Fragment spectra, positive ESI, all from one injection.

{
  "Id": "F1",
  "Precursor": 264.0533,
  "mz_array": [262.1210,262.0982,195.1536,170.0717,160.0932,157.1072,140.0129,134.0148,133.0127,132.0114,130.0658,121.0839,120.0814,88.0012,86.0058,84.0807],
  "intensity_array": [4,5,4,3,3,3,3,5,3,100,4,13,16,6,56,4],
  "ann": ["","","","","","","","","","C4H6NO2S+","C9H8N+","","C8H10N+","","C3H4NS+",""]
}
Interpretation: Best ion formula, uncertain: C9H14NO6S+. Confidence 0.71. Retention 154 s.

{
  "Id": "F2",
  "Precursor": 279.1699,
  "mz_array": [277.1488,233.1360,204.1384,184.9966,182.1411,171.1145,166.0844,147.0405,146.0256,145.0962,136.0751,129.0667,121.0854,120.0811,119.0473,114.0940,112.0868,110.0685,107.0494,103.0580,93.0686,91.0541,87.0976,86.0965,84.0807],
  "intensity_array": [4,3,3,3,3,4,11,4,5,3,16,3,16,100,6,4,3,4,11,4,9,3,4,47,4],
  "ann": ["","","","","","","","","","","C8H10NO+","","","C8H10N+","","","","","C7H7O+","","","","","C5H12N+",""]
}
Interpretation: Likely H-Ile-Phe, CCC(C)C(N)C(=O)NC(Cc1ccccc1)C(=O)O or a close isomer (C15H22N2O3, [M+H]+). Likely class: Carboxylic acids and derivatives. Confidence 0.80. Retention 154 s.
Structure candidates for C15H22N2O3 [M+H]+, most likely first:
H-Leu-Phe-OH, CC(C)CC(N)C(=O)NC(Cc1ccccc1)C(=O)O: 30%
H-Ile-Phe, CCC(C)C(N)C(=O)NC(Cc1ccccc1)C(=O)O: 12%
not listed: 58%

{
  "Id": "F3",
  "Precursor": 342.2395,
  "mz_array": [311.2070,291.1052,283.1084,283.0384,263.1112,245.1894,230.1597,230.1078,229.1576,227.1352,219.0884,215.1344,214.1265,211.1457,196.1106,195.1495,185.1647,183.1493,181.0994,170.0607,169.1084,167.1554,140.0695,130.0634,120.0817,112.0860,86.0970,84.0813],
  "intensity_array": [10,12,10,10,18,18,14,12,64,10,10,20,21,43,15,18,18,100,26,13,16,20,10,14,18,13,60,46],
  "ann": ["","","","","","C15H23N3+•","","","","","","","","","","C11H19N2O+","C10H21N2O+","C10H19N2O+","","C11H8NO+","","","","","C8H10N+","C5H10N3+","C5H12N+","C5H10N+"]
}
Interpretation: Likely formula C17H31N3O4 ([M+H]+, ion C17H32N3O4+). Confidence 0.77. Retention 155 s.
Structure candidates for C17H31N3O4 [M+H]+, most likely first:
Pro-Ile-Ile, CCC(C)C(NC(=O)C(NC(=O)C1CCCN1)C(C)CC)C(=O)O: 21%
diprotin A, CCC(C)C(N)C(=O)N1CCCC1C(=O)NC(C(=O)O)C(C)CC: 7%
Leu-Pro-Ile, CCC(C)C(NC(=O)C1CCCN1C(=O)C(N)CC(C)C)C(=O)O: 5%
not listed: 67%

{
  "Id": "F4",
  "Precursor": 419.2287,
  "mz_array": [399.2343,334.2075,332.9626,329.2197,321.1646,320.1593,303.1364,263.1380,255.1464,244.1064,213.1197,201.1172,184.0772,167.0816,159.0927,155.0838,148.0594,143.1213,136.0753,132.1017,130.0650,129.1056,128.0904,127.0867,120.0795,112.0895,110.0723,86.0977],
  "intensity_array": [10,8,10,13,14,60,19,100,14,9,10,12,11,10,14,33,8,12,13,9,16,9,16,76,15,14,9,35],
  "ann": ["","","","","","C16H22N3O4+ (loss of C5H9NO)","C19H17N3O+•","C14H19N2O3+","","","C5H17N4O5+","","","C8H11N2O2+","","","","","C8H10NO+","C6H14NO2+","C9H8N+","","","C6H11N2O+","","","",""]
}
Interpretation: Best ion formula, uncertain: C21H31N4O5+. Confidence 0.57. Retention 155 s.

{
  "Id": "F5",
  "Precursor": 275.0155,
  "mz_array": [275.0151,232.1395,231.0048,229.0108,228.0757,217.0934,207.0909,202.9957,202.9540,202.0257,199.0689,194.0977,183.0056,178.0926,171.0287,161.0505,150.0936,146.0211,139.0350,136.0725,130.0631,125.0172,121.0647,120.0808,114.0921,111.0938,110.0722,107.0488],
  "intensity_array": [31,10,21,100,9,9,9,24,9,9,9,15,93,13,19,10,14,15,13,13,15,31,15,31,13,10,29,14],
  "ann": ["C9H11N2O4S2+ precursor","","","C8H9N2O2S2+ (loss of CH2O2)","","","","","","","","","C7H7N2S2+ (loss of C2H4O4)","","C8H11S2+","","","","","","","C5H5N2S+","C8H9O+","C8H10N+","","","","C7H7O+"]
}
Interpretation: Likely Cc1cc(SCC(=O)O)nc(SCC(=O)O)n1 (C9H10N2O4S2, [M+H]+). Confidence 0.72. Retention 155 s.
Structure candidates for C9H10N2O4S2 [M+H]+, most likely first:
Cc1cc(SCC(=O)O)nc(SCC(=O)O)n1: 72%
not listed: 28%

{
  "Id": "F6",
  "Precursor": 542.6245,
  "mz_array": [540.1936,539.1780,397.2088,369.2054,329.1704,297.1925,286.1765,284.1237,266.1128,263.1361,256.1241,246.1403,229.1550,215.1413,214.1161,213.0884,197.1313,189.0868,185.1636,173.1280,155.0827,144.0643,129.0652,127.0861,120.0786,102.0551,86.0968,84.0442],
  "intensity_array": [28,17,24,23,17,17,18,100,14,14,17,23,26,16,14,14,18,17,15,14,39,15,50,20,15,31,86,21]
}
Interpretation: Small ions: 129.0652 C5H9N2O2+, 102.0551 C4H8NO2+, 86.0968 C5H12N+, 84.0442 C4H6NO+. Retention 156 s.

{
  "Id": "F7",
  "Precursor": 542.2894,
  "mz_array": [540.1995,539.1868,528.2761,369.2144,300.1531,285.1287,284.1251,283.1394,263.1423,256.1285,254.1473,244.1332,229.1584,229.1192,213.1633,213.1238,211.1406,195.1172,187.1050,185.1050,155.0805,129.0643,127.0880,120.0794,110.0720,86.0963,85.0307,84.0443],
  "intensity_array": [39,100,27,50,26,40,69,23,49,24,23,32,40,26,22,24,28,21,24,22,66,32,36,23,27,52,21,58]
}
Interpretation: Small ions: 86.0963 C5H12N+, 84.0443 C4H6NO+. Retention 157 s.

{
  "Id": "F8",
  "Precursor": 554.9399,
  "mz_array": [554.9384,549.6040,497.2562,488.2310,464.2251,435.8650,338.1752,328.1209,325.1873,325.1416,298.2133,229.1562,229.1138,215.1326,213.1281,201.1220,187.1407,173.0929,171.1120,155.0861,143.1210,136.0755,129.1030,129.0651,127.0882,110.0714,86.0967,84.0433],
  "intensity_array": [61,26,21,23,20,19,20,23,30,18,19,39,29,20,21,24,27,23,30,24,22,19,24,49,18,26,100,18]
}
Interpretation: Small ions: 155.0861 C12H11+, 129.1030 C6H13N2O+, 129.0651 C5H9N2O2+, 86.0967 C5H12N+. Retention 157 s.

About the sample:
Acquired on: maXis
Preparation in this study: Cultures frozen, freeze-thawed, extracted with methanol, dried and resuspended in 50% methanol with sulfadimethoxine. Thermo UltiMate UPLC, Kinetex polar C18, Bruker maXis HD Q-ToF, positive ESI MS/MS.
Strain: Bacteroides sp. D20
Medium: fecal culture medium with bile salts
Extract: methanol
Run type: medium control
Time: 72 h anaerobic incubation
Method: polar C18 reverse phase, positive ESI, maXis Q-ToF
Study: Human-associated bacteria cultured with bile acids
